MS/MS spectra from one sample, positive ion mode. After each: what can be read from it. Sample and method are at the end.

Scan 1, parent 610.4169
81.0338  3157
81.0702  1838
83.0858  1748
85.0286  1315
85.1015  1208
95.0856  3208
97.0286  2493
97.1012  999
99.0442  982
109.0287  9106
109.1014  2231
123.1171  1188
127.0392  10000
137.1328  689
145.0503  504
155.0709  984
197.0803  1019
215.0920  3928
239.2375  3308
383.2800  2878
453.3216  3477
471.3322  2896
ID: Low-mass fragments fit 155.0709 C8H11O3+, 137.1328 C10H17+, 127.0392 C6H7O3+, 123.1171 C9H15+, 109.1014 C8H13+, 109.0287 C6H5O2+, 99.0442 C5H7O2+, 97.1012 C7H13+, 97.0286 C5H5O2+, 95.0856 C7H11+, 85.1015 C6H13+, 85.0286 C4H5O2+, 83.0858 C6H11+, 81.0702 C6H9+, 81.0338 C5H5O+. No formula scored well. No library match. Elutes at 656 s.

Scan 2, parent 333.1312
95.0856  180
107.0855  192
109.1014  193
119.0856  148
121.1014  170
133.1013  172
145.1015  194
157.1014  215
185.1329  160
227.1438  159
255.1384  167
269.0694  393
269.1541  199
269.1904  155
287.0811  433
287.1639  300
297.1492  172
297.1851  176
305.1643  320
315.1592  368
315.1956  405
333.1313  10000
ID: Best ion formula, uncertain: C16H22NaO6+. Elutes at 489 s.

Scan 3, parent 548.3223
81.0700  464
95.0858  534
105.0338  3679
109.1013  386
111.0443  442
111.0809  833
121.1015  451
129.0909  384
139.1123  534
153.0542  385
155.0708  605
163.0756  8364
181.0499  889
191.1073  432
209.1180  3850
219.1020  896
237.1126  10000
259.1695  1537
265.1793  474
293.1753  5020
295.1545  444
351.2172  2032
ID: Likely formula C30H42O8 ([M+NH4]+, ion C30H46NO8+). (p = 0.84). Elutes at 655 s.
Annotated peaks: m/z 81.0700 C6H9+; m/z 95.0858 C7H11+; m/z 105.0338 C7H5O+; m/z 111.0443 C6H7O2+; m/z 111.0809 C7H11O+; m/z 121.1015 C9H13+; m/z 139.1123 C9H15O+; m/z 155.0708 C8H11O3+; m/z 163.0756 C10H11O2+; m/z 181.0499 C9H9O4+; m/z 191.1073 C12H15O2+; m/z 209.1180 C12H17O3+; m/z 219.1020 C13H15O3+; m/z 237.1126 C13H17O4+; m/z 259.1695 C17H23O2+; m/z 265.1793 C16H25O3+; m/z 293.1753 C17H25O4+; m/z 295.1545 C16H23O5+; m/z 351.2172 C20H31O5+

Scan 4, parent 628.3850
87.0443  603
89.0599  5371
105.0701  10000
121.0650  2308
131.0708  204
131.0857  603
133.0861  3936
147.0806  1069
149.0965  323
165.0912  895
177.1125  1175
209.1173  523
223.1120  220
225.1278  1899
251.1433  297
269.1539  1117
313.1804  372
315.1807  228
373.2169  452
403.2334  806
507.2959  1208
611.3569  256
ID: Candidate ion formulas, none certain: C36H54NO8+ (97% of fragment height). If C36H54NO8+: fragments: 507.2959 C28H43O8+, 403.2334 C20H35O8+, 269.1539 C18H21O2+, 225.1278 C16H17O+, 209.1173 C12H17O3+, 165.0912 C10H13O2+, 147.0806 C10H11O+, 131.0857 C10H11+, 121.0650 C8H9O+, 105.0701 C8H9+, 87.0443 C4H7O2+. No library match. Elutes at 629 s.

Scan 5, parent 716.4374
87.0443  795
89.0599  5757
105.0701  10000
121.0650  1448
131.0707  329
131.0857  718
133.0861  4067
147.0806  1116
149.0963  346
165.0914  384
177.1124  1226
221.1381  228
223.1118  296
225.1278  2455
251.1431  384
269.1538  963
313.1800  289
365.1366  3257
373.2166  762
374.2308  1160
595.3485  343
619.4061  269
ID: Best ion formula, uncertain: C40H62NO10+. (p = 0.57). Elutes at 628 s.
Annotated peaks: m/z 87.0443 C4H7O2+; m/z 105.0701 C8H9+; m/z 121.0650 C8H9O+; m/z 131.0857 C10H11+; m/z 147.0806 C10H11O+; m/z 225.1278 C16H17O+; m/z 269.1538 C18H21O2+; m/z 373.2166 C26H29O2+

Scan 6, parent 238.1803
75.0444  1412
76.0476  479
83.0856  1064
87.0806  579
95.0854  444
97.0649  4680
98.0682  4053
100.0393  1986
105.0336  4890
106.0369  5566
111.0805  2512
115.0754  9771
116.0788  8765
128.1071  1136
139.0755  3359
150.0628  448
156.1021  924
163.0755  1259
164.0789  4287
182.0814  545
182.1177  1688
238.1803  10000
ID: Best ion formula, uncertain: C14H24NO2+. (p = 0.83). Elutes at 483 s.
Annotated peaks: m/z 75.0444 C3H7O2+; m/z 83.0856 C6H11+; m/z 87.0806 C5H11O+; m/z 95.0854 C7H11+; m/z 97.0649 C6H9O+; m/z 100.0393 C4H6NO2+; m/z 105.0336 C7H5O+; m/z 111.0805 C7H11O+; m/z 115.0754 C6H11O2+; m/z 128.1071 C7H14NO+; m/z 139.0755 C8H11O2+ (C6H13N lost); m/z 156.1021 C8H14NO2+ (C6H10 lost); m/z 182.1177 C10H16NO2+ (C4H8 lost); m/z 238.1803 C14H24NO2+ (precursor)

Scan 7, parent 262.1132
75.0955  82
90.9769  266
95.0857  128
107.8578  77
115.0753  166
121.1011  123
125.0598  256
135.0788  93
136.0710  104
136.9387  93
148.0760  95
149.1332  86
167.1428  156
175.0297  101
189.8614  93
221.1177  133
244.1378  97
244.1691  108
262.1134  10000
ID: Best ion formula, uncertain: C13H18NaO4+. What was isolated is the M+1 isotope of that ion. Elutes at 468 s.

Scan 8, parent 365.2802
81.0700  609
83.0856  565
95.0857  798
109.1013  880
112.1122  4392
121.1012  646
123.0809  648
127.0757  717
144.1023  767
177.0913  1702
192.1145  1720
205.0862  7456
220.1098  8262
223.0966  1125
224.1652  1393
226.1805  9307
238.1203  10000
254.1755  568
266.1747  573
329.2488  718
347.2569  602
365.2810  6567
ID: Low-mass fragments fit 144.1023 C7H14NO2+, 127.0757 C7H11O2+, 123.0809 C8H11O+, 121.1012 C9H13+, 112.1122 C7H14N+, 109.1013 C8H13+, 95.0857 C7H11+, 83.0856 C6H11+, 81.0700 C6H9+. No formula scored well. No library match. Elutes at 608 s.

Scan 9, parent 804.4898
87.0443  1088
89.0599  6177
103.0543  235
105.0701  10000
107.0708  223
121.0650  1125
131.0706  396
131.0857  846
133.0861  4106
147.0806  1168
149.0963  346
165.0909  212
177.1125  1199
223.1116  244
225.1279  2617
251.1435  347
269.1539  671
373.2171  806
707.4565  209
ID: Likely formula C44H66O12 ([M+NH4]+, ion C44H70NO12+). (p = 0.71). Elutes at 626 s.
Annotated peaks: m/z 87.0443 C4H7O2+; m/z 105.0701 C8H9+; m/z 121.0650 C8H9O+; m/z 131.0857 C10H11+; m/z 147.0806 C10H11O+; m/z 225.1279 C16H17O+; m/z 269.1539 C18H21O2+; m/z 373.2171 C26H29O2+

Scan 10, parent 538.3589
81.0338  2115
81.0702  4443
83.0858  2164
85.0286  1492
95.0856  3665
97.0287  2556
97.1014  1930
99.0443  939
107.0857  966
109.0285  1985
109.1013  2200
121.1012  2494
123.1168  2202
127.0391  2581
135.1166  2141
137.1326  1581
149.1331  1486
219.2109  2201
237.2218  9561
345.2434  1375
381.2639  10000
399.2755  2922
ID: Low-mass fragments fit 149.1331 C11H17+, 137.1326 C10H17+, 135.1166 C10H15+, 127.0391 C6H7O3+, 123.1168 C9H15+, 121.1012 C9H13+, 109.1013 C8H13+, 109.0285 C6H5O2+, 107.0857 C8H11+, 99.0443 C5H7O2+, 97.1014 C7H13+, 97.0287 C5H5O2+, 95.0856 C7H11+, 85.0286 C4H5O2+, 83.0858 C6H11+, 81.0702 C6H9+, 81.0338 C5H5O+. No formula scored well. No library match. Elutes at 605 s.

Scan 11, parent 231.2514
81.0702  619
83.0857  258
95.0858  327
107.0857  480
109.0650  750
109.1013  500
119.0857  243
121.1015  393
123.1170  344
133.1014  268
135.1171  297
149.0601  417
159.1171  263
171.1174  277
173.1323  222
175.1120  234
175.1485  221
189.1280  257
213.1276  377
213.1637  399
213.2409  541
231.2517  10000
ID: Neutral losses: H2O to 213.2409. No formula scored well. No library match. Elutes at 574 s.

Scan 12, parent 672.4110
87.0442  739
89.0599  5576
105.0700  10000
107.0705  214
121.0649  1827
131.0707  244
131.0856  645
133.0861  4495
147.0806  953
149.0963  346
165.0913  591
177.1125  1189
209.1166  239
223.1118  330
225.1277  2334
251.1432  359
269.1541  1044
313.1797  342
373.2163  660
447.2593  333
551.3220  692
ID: Candidate ion formulas, none certain: C38H58NO9+ (94% of fragment height). If C38H58NO9+: assigned ions: 551.3220 C30H47O9+, 269.1541 C18H21O2+, 225.1277 C16H17O+, 165.0913 C10H13O2+, 147.0806 C10H11O+, 131.0856 C10H11+, 121.0649 C8H9O+, 105.0700 C8H9+, 87.0442 C4H7O2+. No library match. Elutes at 628 s.

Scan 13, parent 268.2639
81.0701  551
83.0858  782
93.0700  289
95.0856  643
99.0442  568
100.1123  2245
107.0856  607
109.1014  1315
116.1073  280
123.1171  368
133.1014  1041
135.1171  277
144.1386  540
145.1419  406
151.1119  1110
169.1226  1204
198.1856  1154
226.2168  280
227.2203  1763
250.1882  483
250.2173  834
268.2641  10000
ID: Neutral losses: C3H6 to 226.2168. Low-mass fragments fit 144.1386 C8H18NO+, 123.1171 C9H15+, 116.1073 C6H14NO+, 109.1014 C8H13+, 100.1123 C6H14N+, 95.0856 C7H11+, 83.0858 C6H11+, 81.0701 C6H9+. No formula scored well. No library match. Elutes at 589 s.

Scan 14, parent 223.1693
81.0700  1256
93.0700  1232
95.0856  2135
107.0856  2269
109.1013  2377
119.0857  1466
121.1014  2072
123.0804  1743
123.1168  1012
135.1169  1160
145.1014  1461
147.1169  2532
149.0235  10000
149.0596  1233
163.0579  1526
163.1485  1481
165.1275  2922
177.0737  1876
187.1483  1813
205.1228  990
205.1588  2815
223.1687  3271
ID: Ion formula C14H23O2+; adduct and structure open. (p = 1.00). Elutes at 474 s.
Annotated peaks: m/z 81.0700 C6H9+; m/z 93.0700 C7H9+; m/z 95.0856 C7H11+; m/z 107.0856 C8H11+; m/z 109.1013 C8H13+; m/z 119.0857 C9H11+; m/z 121.1014 C9H13+; m/z 123.0804 C8H11O+; m/z 123.1168 C9H15+; m/z 135.1169 C10H15+ (C4H8O2 lost); m/z 145.1014 C11H13+ (C3H10O2 lost); m/z 147.1169 C11H15+ (C3H8O2 lost); m/z 163.1485 C12H19+ (C2H4O2 lost); m/z 165.1275 C11H17O+ (C3H6O lost); m/z 187.1483 C14H19+ (2 H2O lost); m/z 205.1588 C14H21O+ (H2O lost); m/z 223.1687 C14H23O2+ (precursor)

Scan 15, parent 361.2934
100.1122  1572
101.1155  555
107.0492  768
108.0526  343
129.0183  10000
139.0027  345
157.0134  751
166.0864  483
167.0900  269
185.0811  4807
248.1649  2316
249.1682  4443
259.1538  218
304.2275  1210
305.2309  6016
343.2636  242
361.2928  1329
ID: Best ion formula, uncertain: C23H38NO2+. What was isolated is the M+1 isotope of that ion. Elutes at 633 s.

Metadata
Source given for the study: environmental samples
MS platform: Q Exactive
Preparation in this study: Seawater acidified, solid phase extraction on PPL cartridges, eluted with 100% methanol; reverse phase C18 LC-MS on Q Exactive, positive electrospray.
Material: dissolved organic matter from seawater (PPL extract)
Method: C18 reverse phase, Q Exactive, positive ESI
Extract: solid phase extraction (PPL), methanol
Study: Lab ETNP 2017 and 2018
